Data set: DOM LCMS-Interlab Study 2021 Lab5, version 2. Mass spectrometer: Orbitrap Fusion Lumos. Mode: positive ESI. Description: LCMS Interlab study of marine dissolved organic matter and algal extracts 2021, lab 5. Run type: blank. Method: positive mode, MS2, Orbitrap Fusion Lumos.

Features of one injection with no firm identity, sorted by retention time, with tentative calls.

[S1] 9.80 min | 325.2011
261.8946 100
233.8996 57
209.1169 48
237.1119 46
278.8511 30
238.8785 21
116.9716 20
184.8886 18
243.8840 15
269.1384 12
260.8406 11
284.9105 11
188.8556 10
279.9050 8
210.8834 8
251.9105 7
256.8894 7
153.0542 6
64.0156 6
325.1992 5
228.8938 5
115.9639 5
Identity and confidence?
Best ion formula, uncertain: C18H29O5+. This scan alone may not settle the call. Some main peaks are unassigned, so the spectrum may be mixed.

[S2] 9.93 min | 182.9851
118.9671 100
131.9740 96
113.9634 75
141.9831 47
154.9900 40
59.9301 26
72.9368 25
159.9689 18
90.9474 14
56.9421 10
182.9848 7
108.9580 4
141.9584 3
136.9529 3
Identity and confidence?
Likely inorganic or metal-containing ion.

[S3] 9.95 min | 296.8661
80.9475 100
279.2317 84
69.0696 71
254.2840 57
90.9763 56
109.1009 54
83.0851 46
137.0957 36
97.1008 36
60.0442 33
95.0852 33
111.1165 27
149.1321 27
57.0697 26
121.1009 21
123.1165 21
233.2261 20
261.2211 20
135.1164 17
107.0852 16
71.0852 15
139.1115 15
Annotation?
Low-mass fragments fit 95.0852 C7H11+, 83.0851 C6H11+, 71.0852 C5H11+, 69.0696 C5H9+, 60.0442 C2H6NO+, 57.0697 C4H9+. No confident formula. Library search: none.

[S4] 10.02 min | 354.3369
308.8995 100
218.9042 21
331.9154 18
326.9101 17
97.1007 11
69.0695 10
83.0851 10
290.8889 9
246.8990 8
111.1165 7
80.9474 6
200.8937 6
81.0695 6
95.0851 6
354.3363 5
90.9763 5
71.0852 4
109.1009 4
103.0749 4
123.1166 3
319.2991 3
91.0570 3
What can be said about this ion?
Best ion formula, uncertain: C22H44NO2+. Some main peaks are unassigned, so the spectrum may be mixed.

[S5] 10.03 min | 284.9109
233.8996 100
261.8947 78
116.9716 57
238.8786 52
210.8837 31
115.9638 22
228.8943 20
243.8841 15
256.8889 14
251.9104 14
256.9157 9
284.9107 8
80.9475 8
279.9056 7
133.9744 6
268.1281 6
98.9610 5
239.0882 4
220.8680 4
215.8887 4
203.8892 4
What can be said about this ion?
Likely inorganic or metal-containing ion.

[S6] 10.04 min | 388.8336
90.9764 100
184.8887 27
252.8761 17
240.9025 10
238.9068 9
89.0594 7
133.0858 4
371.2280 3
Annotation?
Likely inorganic or metal-containing ion.

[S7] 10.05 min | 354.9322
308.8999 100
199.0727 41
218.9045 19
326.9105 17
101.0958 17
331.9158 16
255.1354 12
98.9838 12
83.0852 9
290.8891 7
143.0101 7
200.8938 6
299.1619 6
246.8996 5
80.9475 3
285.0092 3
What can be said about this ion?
Likely inorganic or metal-containing ion.

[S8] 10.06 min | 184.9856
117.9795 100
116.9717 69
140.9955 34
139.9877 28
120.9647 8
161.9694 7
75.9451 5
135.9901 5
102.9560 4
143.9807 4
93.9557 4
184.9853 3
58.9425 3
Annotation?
Likely inorganic or metal-containing ion.

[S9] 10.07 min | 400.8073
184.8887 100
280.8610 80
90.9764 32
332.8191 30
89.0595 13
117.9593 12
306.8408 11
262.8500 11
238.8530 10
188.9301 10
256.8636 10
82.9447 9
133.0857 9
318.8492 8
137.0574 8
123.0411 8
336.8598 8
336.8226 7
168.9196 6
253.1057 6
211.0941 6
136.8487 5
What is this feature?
Likely inorganic or metal-containing ion.

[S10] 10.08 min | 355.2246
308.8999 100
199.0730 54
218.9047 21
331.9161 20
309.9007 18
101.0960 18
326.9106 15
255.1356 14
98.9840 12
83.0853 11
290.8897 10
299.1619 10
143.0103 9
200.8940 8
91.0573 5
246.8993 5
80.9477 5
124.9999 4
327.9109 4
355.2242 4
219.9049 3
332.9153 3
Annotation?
Composition C16H36O6P+; not identified further. This scan alone may not settle the call. Some main peaks are unassigned, so the spectrum may be mixed.

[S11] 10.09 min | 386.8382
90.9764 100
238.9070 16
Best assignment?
Likely inorganic or metal-containing ion.

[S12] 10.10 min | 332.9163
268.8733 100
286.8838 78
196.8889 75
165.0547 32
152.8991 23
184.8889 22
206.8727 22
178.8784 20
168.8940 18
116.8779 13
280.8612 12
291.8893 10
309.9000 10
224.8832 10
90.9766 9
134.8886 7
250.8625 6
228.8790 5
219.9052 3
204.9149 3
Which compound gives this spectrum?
Likely inorganic or metal-containing ion.

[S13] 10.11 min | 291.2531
89.0594 100
57.0698 39 C4H9+
71.0853 34 C5H11+
85.1009 32 C6H13+
151.0962 23 C6H15O4+
133.0858 15
173.0808 10
107.0702 9 C4H11O3+
90.9765 5
82.9447 5
95.0855 4
101.0599 4
83.0852 4
What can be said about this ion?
Tentatively 2-[2-(2-decoxyethoxy)ethoxy]ethanol, CCCCCCCCCCOCCOCCOCCO or a related isomer (C16H34O4, [M+H]+).
Possible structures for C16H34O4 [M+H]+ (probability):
  0.53 2-[2-(2-decoxyethoxy)ethoxy]ethanol, CCCCCCCCCCOCCOCCOCCO
  0.04 2-[2-(2-decan-2-yloxyethoxy)ethoxy]ethanol, CCCCCCCCC(C)OCCOCCOCCO
  0.43 something else

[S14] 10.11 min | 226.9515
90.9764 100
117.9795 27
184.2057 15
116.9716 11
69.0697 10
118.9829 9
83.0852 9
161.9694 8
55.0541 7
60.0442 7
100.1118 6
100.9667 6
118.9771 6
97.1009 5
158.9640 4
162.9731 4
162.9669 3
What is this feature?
Likely inorganic or metal-containing ion.

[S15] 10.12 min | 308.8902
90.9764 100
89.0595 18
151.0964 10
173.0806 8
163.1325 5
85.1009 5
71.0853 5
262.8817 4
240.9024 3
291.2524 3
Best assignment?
Low-mass fragments fit 89.0595 C4H9O2+. No confident formula. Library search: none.

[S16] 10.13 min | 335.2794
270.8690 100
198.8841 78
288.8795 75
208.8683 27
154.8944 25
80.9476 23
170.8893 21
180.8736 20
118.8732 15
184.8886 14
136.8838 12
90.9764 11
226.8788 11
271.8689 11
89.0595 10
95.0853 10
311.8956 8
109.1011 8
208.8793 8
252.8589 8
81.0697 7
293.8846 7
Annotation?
Composition C18H39O5+; not identified further. This scan alone may not settle the call. Some main peaks are unassigned, so the spectrum may be mixed.

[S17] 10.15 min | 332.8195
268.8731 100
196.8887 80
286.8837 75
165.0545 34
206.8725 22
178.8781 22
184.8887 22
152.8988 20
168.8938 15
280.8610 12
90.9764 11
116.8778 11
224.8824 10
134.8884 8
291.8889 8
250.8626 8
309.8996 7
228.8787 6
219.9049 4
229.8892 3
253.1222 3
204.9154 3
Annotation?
Likely inorganic or metal-containing ion.

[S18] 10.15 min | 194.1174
135.0439 100 C8H7O2+ (C3H9N lost)
194.1174 83 C11H16NO2+ (precursor)
58.0650 21 C3H8N+
107.0489 15 C7H7O+ (C4H9NO lost)
149.0597 4
Which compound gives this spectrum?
Ion C11H16NO2+, likely [M]+ of C11H16NO2; structure open.
Possible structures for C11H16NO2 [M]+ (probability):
  0.57 (4-carboxyphenyl)methyl-trimethylazanium, C[N+](C)(C)Cc1ccc(C(=O)O)cc1
  0.06 (3-carboxyphenyl)methyl-trimethylazanium, C[N+](C)(C)Cc1cccc(C(=O)O)c1
  0.37 something else

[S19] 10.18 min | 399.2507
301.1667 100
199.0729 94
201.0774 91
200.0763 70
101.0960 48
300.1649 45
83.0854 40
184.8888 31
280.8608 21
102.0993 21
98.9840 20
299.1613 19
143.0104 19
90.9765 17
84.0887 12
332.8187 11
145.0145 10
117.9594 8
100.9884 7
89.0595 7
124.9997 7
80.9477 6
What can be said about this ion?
Best ion formula, uncertain: C18H40O7P+.

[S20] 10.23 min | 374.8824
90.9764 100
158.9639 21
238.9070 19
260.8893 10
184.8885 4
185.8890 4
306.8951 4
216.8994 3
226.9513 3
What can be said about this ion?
Likely inorganic or metal-containing ion.

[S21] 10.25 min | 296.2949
296.2945 100 C19H38NO+ (precursor)
80.9475 91
90.9763 54
254.2839 43 C17H36N+ (C2H2O lost)
69.0696 32 C5H9+
83.0851 28 C6H11+
60.0441 21 C2H6NO+
97.1008 20 C7H13+
57.0697 14 C4H9+
71.0852 11 C5H11+
88.9778 10
111.1165 8 C8H15+
85.1010 7 C6H13+
125.1322 5 C9H17+
249.8864 5
82.9444 5
81.0695 4 C6H9+
109.1007 3
What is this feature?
Composition C19H38NO+; not identified further.

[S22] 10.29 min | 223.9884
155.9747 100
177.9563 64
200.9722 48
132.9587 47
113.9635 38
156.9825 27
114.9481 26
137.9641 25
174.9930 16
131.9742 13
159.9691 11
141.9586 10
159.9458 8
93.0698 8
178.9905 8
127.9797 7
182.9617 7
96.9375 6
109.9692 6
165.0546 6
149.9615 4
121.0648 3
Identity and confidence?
Likely inorganic or metal-containing ion.
